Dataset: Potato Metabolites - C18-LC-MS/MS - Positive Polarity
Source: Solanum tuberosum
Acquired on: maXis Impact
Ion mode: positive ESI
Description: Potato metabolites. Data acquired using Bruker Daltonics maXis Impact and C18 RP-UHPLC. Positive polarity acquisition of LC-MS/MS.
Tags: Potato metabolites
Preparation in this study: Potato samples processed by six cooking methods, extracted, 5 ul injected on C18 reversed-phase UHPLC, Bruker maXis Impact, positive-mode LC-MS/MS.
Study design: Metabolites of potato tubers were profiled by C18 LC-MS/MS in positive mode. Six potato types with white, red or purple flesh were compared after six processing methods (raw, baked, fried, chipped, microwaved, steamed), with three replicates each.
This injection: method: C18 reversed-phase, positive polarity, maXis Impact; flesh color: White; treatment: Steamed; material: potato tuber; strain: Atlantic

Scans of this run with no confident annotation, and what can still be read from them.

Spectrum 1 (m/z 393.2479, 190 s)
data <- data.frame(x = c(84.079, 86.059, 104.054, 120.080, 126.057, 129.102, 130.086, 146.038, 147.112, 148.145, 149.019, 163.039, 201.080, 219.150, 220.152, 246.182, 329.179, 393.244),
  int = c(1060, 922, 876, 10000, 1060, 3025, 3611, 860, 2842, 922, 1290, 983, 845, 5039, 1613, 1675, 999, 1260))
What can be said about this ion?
[M+H]+ of C20H32N4O4; a weak lead is phenylalanylvalyllysine, CC(C)C(NC(=O)C(N)Cc1ccccc1)C(=O)NC(CCCCN)C(=O)O or something close to it. Confidence 0.52.
Fragment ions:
  393.244 C20H33N4O4+ precursor
  163.039 C9H7O3+
  147.112 C6H15N2O2+
  130.086 C6H12NO2+
Structure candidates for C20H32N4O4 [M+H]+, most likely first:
  phenylalanylvalyllysine, CC(C)C(NC(=O)C(N)Cc1ccccc1)C(=O)NC(CCCCN)C(=O)O (0.41)
  something else (0.59)

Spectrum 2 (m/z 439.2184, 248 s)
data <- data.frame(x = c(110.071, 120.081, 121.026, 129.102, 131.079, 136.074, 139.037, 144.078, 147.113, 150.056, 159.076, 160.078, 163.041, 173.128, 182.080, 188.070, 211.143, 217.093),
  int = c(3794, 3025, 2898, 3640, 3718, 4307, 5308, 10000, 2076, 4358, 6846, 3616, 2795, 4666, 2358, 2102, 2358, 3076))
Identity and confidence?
By mass alone: 173.128 C8H17N2O2+, 159.076 C6H11N2O3+, 110.071 C5H8N3+. Possible markers: 110.071 (histidine immonium).

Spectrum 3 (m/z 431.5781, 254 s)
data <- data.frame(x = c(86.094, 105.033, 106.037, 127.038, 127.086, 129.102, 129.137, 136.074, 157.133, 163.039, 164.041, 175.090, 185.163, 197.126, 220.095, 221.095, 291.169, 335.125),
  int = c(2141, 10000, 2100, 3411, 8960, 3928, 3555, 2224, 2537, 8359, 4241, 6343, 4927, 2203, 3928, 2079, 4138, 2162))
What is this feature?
By mass alone: 157.133 C8H17N2O+, 127.086 C6H11N2O+.

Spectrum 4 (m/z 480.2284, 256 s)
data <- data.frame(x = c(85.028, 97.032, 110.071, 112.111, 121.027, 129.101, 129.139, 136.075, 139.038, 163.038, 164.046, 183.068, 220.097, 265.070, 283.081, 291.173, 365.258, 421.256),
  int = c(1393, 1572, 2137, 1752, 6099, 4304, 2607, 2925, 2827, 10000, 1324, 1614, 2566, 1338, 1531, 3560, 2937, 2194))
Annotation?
By mass alone: 129.139 C7H17N2+, 112.111 C7H14N+, 110.071 C5H8N3+, 85.028 C4H5O2+. Possible markers: 110.071 (histidine immonium).

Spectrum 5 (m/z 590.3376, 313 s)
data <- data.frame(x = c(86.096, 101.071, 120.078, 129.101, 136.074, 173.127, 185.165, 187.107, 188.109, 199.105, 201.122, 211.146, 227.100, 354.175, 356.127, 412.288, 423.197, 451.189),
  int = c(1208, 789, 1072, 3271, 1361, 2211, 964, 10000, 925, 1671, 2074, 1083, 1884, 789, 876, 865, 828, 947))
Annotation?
By mass alone: 101.071 C4H9N2O+, 86.096 C5H12N+.

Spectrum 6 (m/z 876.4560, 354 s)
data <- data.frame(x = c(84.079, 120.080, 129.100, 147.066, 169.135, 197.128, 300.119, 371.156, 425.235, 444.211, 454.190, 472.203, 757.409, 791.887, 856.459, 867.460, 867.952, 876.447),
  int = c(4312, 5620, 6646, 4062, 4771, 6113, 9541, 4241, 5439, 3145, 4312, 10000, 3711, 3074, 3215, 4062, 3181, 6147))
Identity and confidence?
By mass alone: 147.066 C7H7N4+.

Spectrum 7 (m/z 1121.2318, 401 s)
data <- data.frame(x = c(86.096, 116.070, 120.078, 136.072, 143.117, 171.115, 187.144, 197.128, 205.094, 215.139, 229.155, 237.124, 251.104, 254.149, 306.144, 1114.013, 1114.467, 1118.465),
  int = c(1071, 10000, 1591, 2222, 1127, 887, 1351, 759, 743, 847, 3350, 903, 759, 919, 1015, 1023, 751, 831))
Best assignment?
By mass alone: 116.070 C5H10NO2+.

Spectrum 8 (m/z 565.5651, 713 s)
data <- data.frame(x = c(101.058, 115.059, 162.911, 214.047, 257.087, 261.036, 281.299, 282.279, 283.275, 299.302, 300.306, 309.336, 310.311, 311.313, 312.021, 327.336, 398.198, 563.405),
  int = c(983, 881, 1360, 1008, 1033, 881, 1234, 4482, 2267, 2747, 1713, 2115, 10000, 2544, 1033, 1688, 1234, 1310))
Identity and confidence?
Best ion formula, uncertain: C36H73N2O2+. Class: Fatty Acyls. Confidence 0.69.
Fragment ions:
  327.336 C20H43N2O+
  310.311 C20H40NO+
  283.275 C17H35N2O+
  282.279 C18H36NO+
Structure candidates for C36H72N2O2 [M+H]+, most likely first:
  N-[2-(hexadecanoylamino)ethyl]octadecanamide, CCCCCCCCCCCCCCCCCC(=O)NCCNC(=O)CCCCCCCCCCCCCCC (0.21)
  N-[4-(hexadecanoylamino)butyl]hexadecanamide, CCCCCCCCCCCCCCCC(=O)NCCCCNC(=O)CCCCCCCCCCCCCCC (0.07)
  something else (0.72)
